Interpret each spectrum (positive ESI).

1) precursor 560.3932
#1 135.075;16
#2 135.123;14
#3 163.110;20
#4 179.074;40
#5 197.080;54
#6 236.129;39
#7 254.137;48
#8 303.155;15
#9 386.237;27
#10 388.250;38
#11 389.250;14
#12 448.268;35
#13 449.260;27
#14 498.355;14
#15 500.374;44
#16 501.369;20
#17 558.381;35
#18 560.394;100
Ion formula probably C31H55NNaO6+. This scan alone may not settle the call. Retention 9.7 min.

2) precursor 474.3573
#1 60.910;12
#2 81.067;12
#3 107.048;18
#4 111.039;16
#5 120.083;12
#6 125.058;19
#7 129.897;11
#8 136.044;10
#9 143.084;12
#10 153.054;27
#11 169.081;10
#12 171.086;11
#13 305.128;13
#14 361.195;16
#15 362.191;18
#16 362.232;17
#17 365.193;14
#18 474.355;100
Ion formula probably C29H48NO4+. Retention 9.8 min.

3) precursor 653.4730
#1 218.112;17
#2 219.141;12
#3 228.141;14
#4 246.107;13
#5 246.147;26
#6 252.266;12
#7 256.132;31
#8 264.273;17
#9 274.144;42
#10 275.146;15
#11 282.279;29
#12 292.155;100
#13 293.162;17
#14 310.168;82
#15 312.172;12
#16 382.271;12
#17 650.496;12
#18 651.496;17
Ion formula probably C36H65N2O8+. This scan alone may not settle the call. Retention 9.8 min.
Peaks:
m/z 292.155 C16H22NO4+
m/z 282.279 C18H36NO+
m/z 274.144 C16H20NO3+
m/z 256.132 C16H18NO2+
m/z 252.266 C17H34N+
m/z 246.147 C15H20NO2+

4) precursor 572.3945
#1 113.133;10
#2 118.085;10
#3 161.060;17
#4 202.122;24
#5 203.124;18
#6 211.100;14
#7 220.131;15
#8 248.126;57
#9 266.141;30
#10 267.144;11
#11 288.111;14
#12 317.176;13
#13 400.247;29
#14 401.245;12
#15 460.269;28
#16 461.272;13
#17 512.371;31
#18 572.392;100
Neutral losses: C2H4O2 to 512.371. Fragments with one fitting formula: 118.085 C5H12NO2+, 113.133 C8H17+. No confident formula. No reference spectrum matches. Retention 9.8 min.

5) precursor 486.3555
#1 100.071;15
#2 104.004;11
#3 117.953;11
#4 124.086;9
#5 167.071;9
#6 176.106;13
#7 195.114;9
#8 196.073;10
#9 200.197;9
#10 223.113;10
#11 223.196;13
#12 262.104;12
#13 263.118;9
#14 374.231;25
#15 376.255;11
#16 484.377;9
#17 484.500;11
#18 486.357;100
Ion formula probably C28H49NNaO4+. This ion alone may not settle the call. Retention 9.9 min.

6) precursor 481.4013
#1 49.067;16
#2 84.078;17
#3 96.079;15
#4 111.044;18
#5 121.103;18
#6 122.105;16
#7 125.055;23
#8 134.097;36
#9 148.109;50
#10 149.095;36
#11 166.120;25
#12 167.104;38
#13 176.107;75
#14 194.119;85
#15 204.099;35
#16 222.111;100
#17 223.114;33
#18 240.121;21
Fragments with one fitting formula: 134.097 C9H12N+. No confident formula. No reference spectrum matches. Retention 9.9 min.

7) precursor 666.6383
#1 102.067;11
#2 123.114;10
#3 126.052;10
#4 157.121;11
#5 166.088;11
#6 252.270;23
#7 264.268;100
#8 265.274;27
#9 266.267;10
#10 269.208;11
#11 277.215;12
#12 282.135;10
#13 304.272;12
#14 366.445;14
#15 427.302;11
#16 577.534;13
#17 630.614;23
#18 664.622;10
Likely the lipid Cer 42:1;O3 (C42H83NO4, [M+H]+). Retention 10.0 min.

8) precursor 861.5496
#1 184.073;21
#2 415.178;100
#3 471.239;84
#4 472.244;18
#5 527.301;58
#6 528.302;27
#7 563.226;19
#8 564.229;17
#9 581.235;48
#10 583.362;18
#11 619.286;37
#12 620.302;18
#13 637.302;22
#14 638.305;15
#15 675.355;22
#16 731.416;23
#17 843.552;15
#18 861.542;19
No confident formula. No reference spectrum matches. Retention 10.1 min.

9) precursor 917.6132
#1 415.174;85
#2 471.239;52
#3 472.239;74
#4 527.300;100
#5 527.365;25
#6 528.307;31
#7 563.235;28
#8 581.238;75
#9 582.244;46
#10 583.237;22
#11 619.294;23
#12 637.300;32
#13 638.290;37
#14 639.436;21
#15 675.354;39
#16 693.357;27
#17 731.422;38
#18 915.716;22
Tentatively CC(C)(C)c1cc(CCC(=O)OCC(CO)(COC(=O)CCc2cc(C(C)(C)C)c(O)c(C(C)(C)C)c2)COC(=O)CCc2cc(C(C)(C)C)c(O)c(C(C)(C)C)c2)cc(C(C)(C)C)c1O (C56H84O10, [M+H]+). This scan alone may not settle the call. Retention 10.1 min.
Structure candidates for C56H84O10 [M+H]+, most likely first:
CC(C)(C)c1cc(CCC(=O)OCC(CO)(COC(=O)CCc2cc(C(C)(C)C)c(O)c(C(C)(C)C)c2)COC(=O)CCc2cc(C(C)(C)C)c(O)c(C(C)(C)C)c2)cc(C(C)(C)C)c1O, p=0.68
something else, p=0.32
Peaks:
m/z 693.357 C40H53O10+
m/z 675.354 C40H51O9+
m/z 639.436 C43H59O4+
m/z 637.300 C36H45O10+
m/z 581.238 C32H37O10+
m/z 527.300 C31H43O7+
m/z 471.239 C27H35O7+
m/z 415.174 C23H27O7+

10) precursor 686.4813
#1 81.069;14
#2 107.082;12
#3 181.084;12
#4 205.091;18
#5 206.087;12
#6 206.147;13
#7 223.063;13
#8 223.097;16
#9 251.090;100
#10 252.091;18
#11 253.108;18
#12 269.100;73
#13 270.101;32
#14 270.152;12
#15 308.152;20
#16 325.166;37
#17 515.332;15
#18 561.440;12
Ion formula probably C37H68NO10+. This ion alone may not settle the call. Retention 10.2 min.
Peaks:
m/z 270.152 C10H24NO7+
m/z 269.100 C13H17O6+
m/z 253.108 C13H17O5+
m/z 251.090 C13H15O5+
m/z 223.097 C12H15O4+
m/z 181.084 C10H13O3+
m/z 81.069 C6H9+

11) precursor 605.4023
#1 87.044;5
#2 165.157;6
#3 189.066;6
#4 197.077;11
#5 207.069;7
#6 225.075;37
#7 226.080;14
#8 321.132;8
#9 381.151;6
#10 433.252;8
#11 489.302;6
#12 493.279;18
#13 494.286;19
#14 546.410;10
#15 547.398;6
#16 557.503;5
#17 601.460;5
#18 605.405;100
Likely formula C33H58O8 ([M+Na]+, ion C33H58NaO8+). This scan alone may not settle the call. Retention 10.3 min.
Peaks:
m/z 605.405 precursor
m/z 493.279 C25H42NaO8+
m/z 433.252 C23H38NaO6+
m/z 381.151 C17H26NaO8+
m/z 225.075 C11H13O5+
m/z 197.077 C8H14NaO4+
m/z 87.044 C4H7O2+

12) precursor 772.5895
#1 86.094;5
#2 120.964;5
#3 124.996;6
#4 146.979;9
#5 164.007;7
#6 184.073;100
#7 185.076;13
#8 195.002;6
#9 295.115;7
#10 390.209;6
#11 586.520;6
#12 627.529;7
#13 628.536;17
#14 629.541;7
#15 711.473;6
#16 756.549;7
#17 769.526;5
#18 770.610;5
Likely formula C43H82NO8P ([M+H]+, ion C43H83NO8P+). Retention 10.3 min.
Peaks:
m/z 756.549 C42H79NO8P+
m/z 628.536 C37H75NO4P+
m/z 586.520 C38H68NO3+

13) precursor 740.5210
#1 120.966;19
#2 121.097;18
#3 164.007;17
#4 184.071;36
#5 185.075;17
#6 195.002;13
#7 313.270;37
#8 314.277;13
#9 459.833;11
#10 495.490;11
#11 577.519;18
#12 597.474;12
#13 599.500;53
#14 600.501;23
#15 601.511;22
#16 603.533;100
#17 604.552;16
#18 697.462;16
Ion formula probably C41H75NO8P+. Retention 10.4 min.
Peaks:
m/z 603.533 C39H71O4+
m/z 599.500 C39H67O4+
m/z 577.519 C37H69O4+
m/z 495.490 C36H63+

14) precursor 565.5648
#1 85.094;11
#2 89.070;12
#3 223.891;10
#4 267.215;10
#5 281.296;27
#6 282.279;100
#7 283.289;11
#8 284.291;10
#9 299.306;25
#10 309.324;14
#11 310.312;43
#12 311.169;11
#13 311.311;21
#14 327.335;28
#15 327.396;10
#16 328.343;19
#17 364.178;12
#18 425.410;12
Tentatively N-[2-(hexadecanoylamino)ethyl]octadecanamide, CCCCCCCCCCCCCCCCCC(=O)NCCNC(=O)CCCCCCCCCCCCCCC or a related isomer (C36H72N2O2, [M+H]+). This scan alone may not settle the call. Retention 10.4 min.
Structure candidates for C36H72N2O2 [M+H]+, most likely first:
N-[2-(hexadecanoylamino)ethyl]octadecanamide, CCCCCCCCCCCCCCCCCC(=O)NCCNC(=O)CCCCCCCCCCCCCCC, p=0.69
something else, p=0.31
Peaks:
m/z 425.410 C26H53N2O2+
m/z 327.335 C20H43N2O+
m/z 309.324 C20H41N2+
m/z 299.306 C18H39N2O+
m/z 282.279 C18H36NO+
m/z 281.296 C18H37N2+
m/z 89.070 C3H9N2O+

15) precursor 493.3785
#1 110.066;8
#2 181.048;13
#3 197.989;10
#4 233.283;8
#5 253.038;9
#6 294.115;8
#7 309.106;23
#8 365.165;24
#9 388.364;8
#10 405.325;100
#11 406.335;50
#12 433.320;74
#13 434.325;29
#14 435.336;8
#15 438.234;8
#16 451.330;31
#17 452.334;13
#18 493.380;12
Neutral losses: C3H6 to 451.330. Candidate ion formulas, none certain: C32H49N2O2+, score 0.25. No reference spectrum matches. Retention 10.4 min.

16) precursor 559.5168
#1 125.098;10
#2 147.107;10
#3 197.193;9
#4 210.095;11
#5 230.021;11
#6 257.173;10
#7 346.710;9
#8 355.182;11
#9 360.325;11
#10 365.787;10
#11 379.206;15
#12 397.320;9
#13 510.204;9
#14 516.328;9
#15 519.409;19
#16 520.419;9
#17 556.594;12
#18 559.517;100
Ion formula probably C34H68N2NaO2+. This ion alone may not settle the call. Retention 10.5 min.

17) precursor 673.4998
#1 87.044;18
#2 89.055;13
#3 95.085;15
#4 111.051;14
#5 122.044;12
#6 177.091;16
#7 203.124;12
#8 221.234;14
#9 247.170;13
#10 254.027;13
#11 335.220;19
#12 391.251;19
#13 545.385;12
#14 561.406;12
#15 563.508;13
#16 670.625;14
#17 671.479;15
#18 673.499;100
Ion formula probably C39H70NaO7+. This ion alone may not settle the call. Retention 10.5 min.

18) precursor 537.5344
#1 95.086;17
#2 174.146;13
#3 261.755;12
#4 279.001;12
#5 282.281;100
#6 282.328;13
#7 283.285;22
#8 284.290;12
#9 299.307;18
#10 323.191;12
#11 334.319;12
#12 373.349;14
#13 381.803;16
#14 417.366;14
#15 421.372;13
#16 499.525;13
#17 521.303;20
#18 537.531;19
Ion formula probably C34H69N2O2+. Retention 10.5 min.

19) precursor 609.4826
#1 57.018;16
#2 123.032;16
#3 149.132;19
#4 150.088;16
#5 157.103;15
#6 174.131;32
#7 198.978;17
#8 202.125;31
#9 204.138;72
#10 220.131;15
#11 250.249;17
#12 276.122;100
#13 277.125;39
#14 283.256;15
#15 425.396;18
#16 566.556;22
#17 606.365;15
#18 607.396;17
Fragments with one fitting formula: 149.132 C11H17+. No confident formula. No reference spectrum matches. Retention 10.5 min.

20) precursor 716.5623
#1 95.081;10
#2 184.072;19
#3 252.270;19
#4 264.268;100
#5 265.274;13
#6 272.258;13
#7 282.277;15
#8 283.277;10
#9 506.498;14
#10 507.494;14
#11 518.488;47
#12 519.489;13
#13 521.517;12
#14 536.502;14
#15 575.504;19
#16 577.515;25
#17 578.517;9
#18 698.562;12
A weak lead: HexCer 34:1;O3, C40H77NO9, [M+H]+. Retention 10.6 min.
Peaks:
m/z 577.515 C37H69O4+
m/z 575.504 C37H67O4+
m/z 536.502 C34H66NO3+
m/z 518.488 C34H64NO2+
m/z 507.494 C37H63+
m/z 282.277 C18H36NO+
m/z 272.258 C16H34NO2+
m/z 264.268 C18H34N+
m/z 252.270 C17H34N+

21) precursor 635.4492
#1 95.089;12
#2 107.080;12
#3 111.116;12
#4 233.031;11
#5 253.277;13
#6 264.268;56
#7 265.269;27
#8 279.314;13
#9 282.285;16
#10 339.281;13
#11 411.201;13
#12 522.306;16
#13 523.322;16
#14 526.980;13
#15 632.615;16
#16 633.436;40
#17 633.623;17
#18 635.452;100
Ion formula probably C35H64NaO8+. This ion alone may not settle the call. Retention 10.9 min.

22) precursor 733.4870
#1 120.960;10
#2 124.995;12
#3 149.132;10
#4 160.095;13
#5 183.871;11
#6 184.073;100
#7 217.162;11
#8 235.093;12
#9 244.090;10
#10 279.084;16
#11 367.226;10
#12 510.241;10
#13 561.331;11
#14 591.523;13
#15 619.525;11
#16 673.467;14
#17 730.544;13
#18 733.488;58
Neutral losses: C2H4O2 to 673.467. Fragments with one fitting formula: 149.132 C11H17+. No confident formula. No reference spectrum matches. Retention 10.9 min.

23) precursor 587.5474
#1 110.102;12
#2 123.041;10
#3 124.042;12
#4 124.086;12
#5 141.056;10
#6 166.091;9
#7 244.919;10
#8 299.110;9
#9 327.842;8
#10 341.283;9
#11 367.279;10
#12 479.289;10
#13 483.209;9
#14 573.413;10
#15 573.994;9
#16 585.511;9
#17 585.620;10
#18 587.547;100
Ion formula probably C36H72N2NaO2+. This ion alone may not settle the call. Retention 10.9 min.

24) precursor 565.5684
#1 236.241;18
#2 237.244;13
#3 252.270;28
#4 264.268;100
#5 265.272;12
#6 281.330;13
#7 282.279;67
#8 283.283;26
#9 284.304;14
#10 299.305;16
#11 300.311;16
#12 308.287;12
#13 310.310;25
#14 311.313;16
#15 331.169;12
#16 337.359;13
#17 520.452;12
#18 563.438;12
Tentatively N-[2-(hexadecanoylamino)ethyl]octadecanamide, CCCCCCCCCCCCCCCCCC(=O)NCCNC(=O)CCCCCCCCCCCCCCC or a related isomer (C36H72N2O2, [M+H]+). This scan alone may not settle the call. Retention 11.0 min.
Structure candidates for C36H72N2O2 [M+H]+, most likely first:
N-[2-(hexadecanoylamino)ethyl]octadecanamide, CCCCCCCCCCCCCCCCCC(=O)NCCNC(=O)CCCCCCCCCCCCCCC, p=0.60
something else, p=0.40
Peaks:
m/z 337.359 C22H45N2+
m/z 310.310 C20H40NO+
m/z 299.305 C18H39N2O+
m/z 282.279 C18H36NO+
m/z 264.268 C18H34N+

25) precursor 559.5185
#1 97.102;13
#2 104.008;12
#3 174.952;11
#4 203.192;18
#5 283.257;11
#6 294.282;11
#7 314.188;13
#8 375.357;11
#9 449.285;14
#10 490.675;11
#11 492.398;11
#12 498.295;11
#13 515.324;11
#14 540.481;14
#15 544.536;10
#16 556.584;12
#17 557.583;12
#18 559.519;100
Ion formula probably C34H68N2NaO2+. This ion alone may not settle the call. Retention 11.1 min.

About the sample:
Species named by the depositors: Homo sapiens
Instrument: maXis
Study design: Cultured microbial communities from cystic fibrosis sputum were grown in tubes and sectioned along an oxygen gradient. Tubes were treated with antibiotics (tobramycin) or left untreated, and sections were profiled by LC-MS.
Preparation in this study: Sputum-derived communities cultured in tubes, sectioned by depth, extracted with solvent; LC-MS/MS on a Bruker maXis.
Material: sputum culture section
Data set: 3D WinCF Tubes
